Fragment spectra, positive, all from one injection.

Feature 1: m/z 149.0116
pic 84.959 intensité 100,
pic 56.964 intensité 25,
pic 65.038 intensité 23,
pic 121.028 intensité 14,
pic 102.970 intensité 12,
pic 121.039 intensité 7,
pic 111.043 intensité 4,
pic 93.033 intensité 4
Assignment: Probably not a sample metabolite as such: calcium adduct ion, CaC3H9O4+. This scan alone may not settle the call. (p = 0.94). Retention time: 12.0 min.

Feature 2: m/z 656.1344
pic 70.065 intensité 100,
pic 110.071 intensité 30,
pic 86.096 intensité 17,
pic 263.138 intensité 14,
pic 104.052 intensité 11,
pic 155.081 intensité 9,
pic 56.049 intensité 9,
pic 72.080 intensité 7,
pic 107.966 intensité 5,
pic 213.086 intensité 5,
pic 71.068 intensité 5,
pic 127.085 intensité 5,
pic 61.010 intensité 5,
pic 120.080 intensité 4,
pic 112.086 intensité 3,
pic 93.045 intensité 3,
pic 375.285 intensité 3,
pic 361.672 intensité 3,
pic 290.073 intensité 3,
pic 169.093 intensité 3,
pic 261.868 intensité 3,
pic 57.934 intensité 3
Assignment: Small ions: 155.081 C7H11N2O2+, 110.071 C5H8N3+, 86.096 C5H12N+, 72.080 C4H10N+, 70.065 C4H8N+, 56.049 C3H6N+. Retention time: 12.0 min.

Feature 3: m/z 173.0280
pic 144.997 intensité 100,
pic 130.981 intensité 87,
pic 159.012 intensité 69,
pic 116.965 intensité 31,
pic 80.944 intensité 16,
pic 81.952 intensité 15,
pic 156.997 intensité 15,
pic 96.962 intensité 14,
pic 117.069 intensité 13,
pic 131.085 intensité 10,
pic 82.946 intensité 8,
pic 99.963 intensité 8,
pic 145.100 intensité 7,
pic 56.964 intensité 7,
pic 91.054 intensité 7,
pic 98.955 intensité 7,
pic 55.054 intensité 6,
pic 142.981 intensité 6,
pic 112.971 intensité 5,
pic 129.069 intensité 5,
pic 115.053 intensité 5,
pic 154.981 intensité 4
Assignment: Reads as inorganic or metal-containing ion. This scan alone may not settle the call. (p = 0.78). Retention time: 12.0 min.

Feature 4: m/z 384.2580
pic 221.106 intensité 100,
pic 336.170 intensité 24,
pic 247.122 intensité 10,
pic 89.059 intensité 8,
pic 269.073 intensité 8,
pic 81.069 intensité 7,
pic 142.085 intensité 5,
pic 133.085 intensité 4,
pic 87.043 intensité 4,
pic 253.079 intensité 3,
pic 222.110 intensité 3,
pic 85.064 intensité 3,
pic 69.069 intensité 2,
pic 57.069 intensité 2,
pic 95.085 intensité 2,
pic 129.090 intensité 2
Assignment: Ion formula C17H38NO8+; adduct and structure open. This scan alone may not settle the call. Some main peaks are unassigned, so the spectrum may be mixed. Retention time: 12.1 min.

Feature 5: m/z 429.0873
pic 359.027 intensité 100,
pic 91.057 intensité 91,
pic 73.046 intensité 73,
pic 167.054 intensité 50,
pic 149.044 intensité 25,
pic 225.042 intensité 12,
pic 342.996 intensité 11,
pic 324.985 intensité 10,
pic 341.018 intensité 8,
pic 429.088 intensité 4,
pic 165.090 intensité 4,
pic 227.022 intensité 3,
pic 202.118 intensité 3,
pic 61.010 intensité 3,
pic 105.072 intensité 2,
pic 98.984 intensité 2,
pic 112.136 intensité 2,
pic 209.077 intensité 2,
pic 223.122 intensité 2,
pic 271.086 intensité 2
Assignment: Reads as siloxane background ion. (p = 0.95). Retention time: 12.1 min.

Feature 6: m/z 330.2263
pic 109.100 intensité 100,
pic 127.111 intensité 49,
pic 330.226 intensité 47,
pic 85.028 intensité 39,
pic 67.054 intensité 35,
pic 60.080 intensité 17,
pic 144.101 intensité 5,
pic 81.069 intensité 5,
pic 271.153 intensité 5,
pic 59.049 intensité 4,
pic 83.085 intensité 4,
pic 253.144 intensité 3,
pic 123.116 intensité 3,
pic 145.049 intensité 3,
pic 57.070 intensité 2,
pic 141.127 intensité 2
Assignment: C17H32NO5+; most likely C17H31NO5 as [M+H]+. No structure assigned. (p = 0.90). Retention time: 12.1 min.
Peak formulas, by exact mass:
- m/z 59.049 C3H7O+
- m/z 60.080 C3H10N+
- m/z 67.054 C5H7+
- m/z 81.069 C6H9+
- m/z 83.085 C6H11+
- m/z 85.028 C4H5O2+
- m/z 109.100 C8H13+
- m/z 127.111 C8H15O+
- m/z 144.101 C7H14NO2+
- m/z 271.153 C14H23O5+ loss of C3H9N
- m/z 330.226 C17H32NO5+ precursor

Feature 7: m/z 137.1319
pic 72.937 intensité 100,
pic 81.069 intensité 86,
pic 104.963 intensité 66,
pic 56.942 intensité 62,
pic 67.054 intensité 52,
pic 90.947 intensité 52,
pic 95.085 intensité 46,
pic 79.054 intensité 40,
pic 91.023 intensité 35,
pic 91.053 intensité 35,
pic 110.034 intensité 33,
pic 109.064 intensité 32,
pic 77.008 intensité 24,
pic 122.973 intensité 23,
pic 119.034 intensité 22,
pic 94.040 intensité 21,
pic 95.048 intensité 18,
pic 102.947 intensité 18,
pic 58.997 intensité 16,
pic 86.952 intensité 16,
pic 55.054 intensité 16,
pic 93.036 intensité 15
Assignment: Ion formula probably C10H17+. Some main peaks are unassigned, so the spectrum may be mixed. Retention time: 12.1 min.

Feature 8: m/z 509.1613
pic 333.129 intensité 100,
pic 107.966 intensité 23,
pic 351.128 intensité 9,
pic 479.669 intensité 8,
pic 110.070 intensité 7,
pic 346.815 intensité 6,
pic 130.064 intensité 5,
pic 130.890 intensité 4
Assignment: Ion formula probably C22H30NaO12+. (p = 0.65). Retention time: 12.1 min.
Peak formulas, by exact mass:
- m/z 333.129 C16H22NaO6+

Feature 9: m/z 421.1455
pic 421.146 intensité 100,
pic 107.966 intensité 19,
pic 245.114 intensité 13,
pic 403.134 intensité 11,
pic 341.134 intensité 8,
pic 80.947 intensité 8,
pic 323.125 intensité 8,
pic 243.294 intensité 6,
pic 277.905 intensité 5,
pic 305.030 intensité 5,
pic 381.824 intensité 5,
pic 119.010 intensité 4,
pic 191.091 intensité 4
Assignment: Ion formula probably C19H26NaO9+. Retention time: 12.1 min.

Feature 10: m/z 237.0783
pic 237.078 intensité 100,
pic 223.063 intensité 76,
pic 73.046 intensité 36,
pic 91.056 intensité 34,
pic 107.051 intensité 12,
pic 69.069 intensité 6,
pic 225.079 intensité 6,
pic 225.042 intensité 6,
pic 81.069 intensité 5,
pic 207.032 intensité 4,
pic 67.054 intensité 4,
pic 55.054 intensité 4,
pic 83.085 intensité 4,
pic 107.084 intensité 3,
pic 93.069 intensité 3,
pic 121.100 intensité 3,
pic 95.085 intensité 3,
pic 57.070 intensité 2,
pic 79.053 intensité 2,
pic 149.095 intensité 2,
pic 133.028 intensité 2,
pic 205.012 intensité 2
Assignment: Reads as siloxane background ion. (p = 0.95). Retention time: 12.1 min.

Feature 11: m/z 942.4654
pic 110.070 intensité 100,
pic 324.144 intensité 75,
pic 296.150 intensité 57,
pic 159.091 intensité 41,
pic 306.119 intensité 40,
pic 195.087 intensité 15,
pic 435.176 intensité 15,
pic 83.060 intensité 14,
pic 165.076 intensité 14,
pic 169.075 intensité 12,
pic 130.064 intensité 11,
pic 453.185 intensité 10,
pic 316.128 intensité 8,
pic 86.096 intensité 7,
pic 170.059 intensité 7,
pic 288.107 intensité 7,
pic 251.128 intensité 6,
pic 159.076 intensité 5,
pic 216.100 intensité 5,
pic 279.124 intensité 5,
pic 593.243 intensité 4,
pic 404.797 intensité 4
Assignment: Tentatively CC(C)CC(NC(=O)C(CC(C)C)NC(=O)C(CO)NC(=O)C(C)NC(=O)C(CO)NC(=O)C(CCC(=O)O)NC(=O)C(Cc1c[nH]c2ccccc12)NC(=O)C(N)Cc1cnc[nH]1)C(=O)O or a related isomer (C43H63N11O13, [M+H]+). (p = 0.67). Retention time: 12.1 min.
Candidates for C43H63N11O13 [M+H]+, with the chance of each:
- 0.67 CC(C)CC(NC(=O)C(CC(C)C)NC(=O)C(CO)NC(=O)C(C)NC(=O)C(CO)NC(=O)C(CCC(=O)O)NC(=O)C(Cc1c[nH]c2ccccc12)NC(=O)C(N)Cc1cnc[nH]1)C(=O)O
- 0.33 something else
Peak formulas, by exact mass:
- m/z 83.060 C4H7N2+
- m/z 86.096 C5H12N+
- m/z 110.070 C5H8N3+
- m/z 130.064 C9H8N+
- m/z 159.076 C6H11N2O3+
- m/z 159.091 C10H11N2+
- m/z 165.076 C7H9N4O+
- m/z 169.075 C11H9N2+
- m/z 170.059 C11H8NO+
- m/z 195.087 C8H11N4O2+
- m/z 216.100 C13H14NO2+
- m/z 251.128 C15H15N4+
- m/z 296.150 C18H20N2O2+•
- m/z 306.119 C14H12N9+
- m/z 324.144 C17H18N5O2+

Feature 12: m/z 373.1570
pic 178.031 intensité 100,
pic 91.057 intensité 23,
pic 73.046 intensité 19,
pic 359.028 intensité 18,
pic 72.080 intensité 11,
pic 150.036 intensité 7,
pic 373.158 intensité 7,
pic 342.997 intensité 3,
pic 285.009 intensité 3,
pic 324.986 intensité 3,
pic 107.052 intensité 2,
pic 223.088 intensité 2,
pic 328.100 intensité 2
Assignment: [M+H]+ of C20H24N2O3S, probably Desacetyldiltiazem, COc1ccc(C2Sc3ccccc3N(CCN(C)C)C(=O)C2O)cc1. Class: Benzothiazepines. (p = 0.73). Retention time: 12.1 min.
Candidates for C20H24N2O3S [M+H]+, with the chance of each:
- 0.73 Desacetyldiltiazem, COc1ccc(C2Sc3ccccc3N(CCN(C)C)C(=O)C2O)cc1
- 0.27 something else
Peak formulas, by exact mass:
- m/z 72.080 C4H10N+
- m/z 91.057 C4H11S+
- m/z 150.036 C8H8NS+
- m/z 178.031 C9H8NOS+
- m/z 373.158 C20H25N2O3S+ precursor

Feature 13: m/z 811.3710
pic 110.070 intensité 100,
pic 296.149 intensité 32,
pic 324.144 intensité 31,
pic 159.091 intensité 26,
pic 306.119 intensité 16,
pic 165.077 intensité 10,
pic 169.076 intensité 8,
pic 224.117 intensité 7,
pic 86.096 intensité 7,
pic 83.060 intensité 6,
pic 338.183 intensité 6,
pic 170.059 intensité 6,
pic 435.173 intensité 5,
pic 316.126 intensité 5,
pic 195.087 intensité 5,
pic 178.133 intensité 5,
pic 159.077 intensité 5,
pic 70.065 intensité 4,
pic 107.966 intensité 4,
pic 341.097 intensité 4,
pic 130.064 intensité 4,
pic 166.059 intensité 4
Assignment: C37H51N10O11+; most likely C37H50N10O11 as [M+H]+. No structure assigned. (p = 0.85). Retention time: 12.1 min.
Peak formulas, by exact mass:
- m/z 70.065 C4H8N+
- m/z 83.060 C4H7N2+
- m/z 86.096 C5H12N+
- m/z 110.070 C5H8N3+
- m/z 130.064 C9H8N+
- m/z 159.091 C10H11N2+
- m/z 165.077 C7H9N4O+
- m/z 169.076 C11H9N2+
- m/z 170.059 C11H8NO+
- m/z 178.133 C10H16N3+
- m/z 224.117 C14H14N3+
- m/z 296.149 C16H18N5O+
- m/z 306.119 C14H12N9+
- m/z 316.126 C16H18N3O4+
- m/z 324.144 C17H18N5O2+
- m/z 338.183 C20H24N3O2+
- m/z 341.097 C15H13N6O4+

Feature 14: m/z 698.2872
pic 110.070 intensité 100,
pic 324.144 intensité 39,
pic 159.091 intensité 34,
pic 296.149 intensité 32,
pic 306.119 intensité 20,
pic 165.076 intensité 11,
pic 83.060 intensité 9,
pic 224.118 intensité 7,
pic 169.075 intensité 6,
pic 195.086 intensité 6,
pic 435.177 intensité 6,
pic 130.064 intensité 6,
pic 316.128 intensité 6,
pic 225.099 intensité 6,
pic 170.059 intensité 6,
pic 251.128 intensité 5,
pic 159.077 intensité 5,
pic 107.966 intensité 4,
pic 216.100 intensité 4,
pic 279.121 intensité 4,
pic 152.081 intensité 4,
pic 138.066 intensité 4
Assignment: C31H40N9O10+; most likely C31H39N9O10 as [M+H]+. No structure assigned. Class: Polypeptides. (p = 0.75). Retention time: 12.1 min.
Peak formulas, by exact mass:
- m/z 83.060 C4H7N2+
- m/z 110.070 C5H8N3+
- m/z 130.064 C9H8N+
- m/z 159.091 C10H11N2+
- m/z 165.076 C7H9N4O+
- m/z 169.075 C11H9N2+
- m/z 170.059 C11H8NO+
- m/z 195.086 C8H11N4O2+
- m/z 216.100 C13H14NO2+
- m/z 296.149 C16H18N5O+
- m/z 306.119 C14H12N9+
- m/z 316.128 C17H14N7+
- m/z 324.144 C17H18N5O2+

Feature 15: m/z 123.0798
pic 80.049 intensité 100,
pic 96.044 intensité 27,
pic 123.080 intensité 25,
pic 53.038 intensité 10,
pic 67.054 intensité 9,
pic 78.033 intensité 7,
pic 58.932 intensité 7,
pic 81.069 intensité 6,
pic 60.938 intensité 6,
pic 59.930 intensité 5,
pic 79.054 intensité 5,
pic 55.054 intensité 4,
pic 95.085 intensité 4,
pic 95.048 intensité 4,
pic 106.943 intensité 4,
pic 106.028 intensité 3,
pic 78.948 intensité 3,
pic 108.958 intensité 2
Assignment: Ion formula probably C8H11O+. This scan alone may not settle the call. Retention time: 12.1 min.

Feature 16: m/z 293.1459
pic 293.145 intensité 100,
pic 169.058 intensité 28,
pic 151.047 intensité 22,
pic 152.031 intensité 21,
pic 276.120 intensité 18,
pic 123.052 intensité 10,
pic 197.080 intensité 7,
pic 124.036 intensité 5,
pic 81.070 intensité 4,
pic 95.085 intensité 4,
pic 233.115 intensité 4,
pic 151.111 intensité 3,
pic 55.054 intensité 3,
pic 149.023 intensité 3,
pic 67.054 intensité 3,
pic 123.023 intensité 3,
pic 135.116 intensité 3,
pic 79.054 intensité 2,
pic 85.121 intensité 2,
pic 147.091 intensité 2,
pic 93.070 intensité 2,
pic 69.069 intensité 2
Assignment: Tentatively the lipid FA 8:1 amide of glutamine (C13H22N2O4, [M+Na]+). (p = 0.55). Retention time: 12.1 min.
Peak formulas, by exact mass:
- m/z 55.054 C4H7+
- m/z 67.054 C5H7+
- m/z 69.069 C5H9+
- m/z 79.054 C6H7+
- m/z 81.070 C6H9+
- m/z 93.070 C7H9+
- m/z 95.085 C7H11+
- m/z 123.052 C4H8N2NaO+
- m/z 124.036 C4H7NNaO2+
- m/z 135.116 C10H15+
- m/z 147.091 C9H11N2+
- m/z 149.023 C8H5O3+
- m/z 151.047 C5H8N2NaO2+
- m/z 151.111 C10H15O+
- m/z 152.031 C5H7NNaO3+
- m/z 169.058 C5H10N2NaO3+
- m/z 197.080 C10H13O4+ loss of C3H9N2Na
- m/z 293.145 C13H22N2NaO4+ precursor

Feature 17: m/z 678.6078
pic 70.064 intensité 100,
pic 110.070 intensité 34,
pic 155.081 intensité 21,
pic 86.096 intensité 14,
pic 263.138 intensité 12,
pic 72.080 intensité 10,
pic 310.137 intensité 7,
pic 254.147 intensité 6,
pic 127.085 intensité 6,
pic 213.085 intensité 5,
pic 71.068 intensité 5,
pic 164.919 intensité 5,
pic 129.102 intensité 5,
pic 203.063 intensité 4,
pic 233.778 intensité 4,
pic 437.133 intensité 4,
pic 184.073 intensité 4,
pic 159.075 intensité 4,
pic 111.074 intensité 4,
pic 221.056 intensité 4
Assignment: Small ions: 155.081 C7H11N2O2+, 127.085 C6H11N2O+, 110.070 C5H8N3+, 86.096 C5H12N+, 72.080 C4H10N+, 70.064 C4H8N+. Retention time: 12.1 min.

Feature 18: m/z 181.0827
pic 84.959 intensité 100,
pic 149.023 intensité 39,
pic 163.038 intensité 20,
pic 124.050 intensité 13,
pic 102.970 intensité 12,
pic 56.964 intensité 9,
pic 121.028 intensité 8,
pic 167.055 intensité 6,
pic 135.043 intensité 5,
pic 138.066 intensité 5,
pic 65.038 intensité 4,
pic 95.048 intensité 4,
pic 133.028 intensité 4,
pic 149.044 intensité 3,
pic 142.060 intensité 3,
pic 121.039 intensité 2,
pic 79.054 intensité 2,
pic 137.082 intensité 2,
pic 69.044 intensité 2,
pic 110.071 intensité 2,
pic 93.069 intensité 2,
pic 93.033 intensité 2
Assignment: Small ions: 124.050 C5H6N3O+. Retention time: 12.1 min.

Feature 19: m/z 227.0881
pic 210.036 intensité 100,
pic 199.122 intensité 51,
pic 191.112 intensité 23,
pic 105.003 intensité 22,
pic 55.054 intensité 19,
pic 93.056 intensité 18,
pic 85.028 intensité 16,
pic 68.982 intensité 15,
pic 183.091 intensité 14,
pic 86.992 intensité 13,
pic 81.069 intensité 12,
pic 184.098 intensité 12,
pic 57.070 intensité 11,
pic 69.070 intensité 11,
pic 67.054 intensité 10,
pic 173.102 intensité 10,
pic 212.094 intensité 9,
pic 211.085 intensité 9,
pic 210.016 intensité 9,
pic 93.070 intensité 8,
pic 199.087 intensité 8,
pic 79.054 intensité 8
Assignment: Ion formula probably C9H16NaO5+. This scan alone may not settle the call. Some main peaks are unassigned, so the spectrum may be mixed. Retention time: 12.1 min.

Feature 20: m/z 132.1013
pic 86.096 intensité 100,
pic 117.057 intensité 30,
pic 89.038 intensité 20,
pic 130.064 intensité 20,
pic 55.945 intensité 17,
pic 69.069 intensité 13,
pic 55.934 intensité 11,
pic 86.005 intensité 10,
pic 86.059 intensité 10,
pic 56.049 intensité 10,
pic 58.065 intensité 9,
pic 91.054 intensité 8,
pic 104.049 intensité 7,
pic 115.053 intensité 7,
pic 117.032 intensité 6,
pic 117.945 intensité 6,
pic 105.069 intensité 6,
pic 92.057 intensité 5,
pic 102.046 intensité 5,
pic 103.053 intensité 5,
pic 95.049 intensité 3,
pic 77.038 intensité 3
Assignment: Tentatively Isoleucine, CCC(C)C(N)C(=O)O or a related isomer (C6H13NO2, [M+H]+). Class: Carboxylic acids and derivatives. (p = 0.52). Retention time: 12.1 min.
Candidates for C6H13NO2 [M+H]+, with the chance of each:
- 0.52 Isoleucine, CCC(C)C(N)C(=O)O
- 0.05 Leucine, CC(C)CC(N)C(=O)O
- 0.43 something else
Peak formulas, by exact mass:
- m/z 56.049 C3H6N+ loss of C3H8O2
- m/z 58.065 C3H8N+ loss of C3H6O2
- m/z 69.069 C5H9+ loss of CH5NO2
- m/z 86.059 C4H8NO+ loss of C2H6O
- m/z 86.096 C5H12N+ loss of CH2O2

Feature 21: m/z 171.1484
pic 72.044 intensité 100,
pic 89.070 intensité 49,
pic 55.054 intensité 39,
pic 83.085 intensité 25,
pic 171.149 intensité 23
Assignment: C9H19N2O+; most likely C9H18N2O as [M+H]+. No structure assigned. (p = 0.89). Retention time: 12.1 min.
Candidates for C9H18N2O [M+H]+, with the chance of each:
- 0.28 3-Cyclohexyl-1,1-dimethylurea, CN(C)C(=O)NC1CCCCC1
- 0.72 something else
Peak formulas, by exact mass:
- m/z 55.054 C4H7+
- m/z 72.044 C3H6NO+ loss of C6H13N
- m/z 83.085 C6H11+ loss of C3H8N2O
- m/z 89.070 C3H9N2O+ loss of C6H10
- m/z 171.149 C9H19N2O+ precursor

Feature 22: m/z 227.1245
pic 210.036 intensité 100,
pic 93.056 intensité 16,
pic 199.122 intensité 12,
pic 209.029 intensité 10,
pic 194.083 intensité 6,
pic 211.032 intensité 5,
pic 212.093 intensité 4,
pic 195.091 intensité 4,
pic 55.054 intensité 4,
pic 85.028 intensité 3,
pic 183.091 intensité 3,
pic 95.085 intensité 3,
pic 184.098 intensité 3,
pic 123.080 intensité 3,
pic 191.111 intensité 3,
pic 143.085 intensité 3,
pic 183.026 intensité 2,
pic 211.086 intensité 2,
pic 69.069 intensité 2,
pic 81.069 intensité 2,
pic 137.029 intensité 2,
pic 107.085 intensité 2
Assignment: Ion formula probably C10H20NaO4+. This scan alone may not settle the call. Some main peaks are unassigned, so the spectrum may be mixed. Retention time: 12.1 min.

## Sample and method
Organism: Homo sapiens
Mass spectrometer: Orbitrap Fusion Lumos
Preparation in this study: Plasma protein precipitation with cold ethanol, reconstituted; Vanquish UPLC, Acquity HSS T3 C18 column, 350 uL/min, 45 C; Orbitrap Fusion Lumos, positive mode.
Extract: cold ethanol protein precipitation
Material: plasma (NIST SRM 1950)
Method: C18 HSS T3, positive mode
Title: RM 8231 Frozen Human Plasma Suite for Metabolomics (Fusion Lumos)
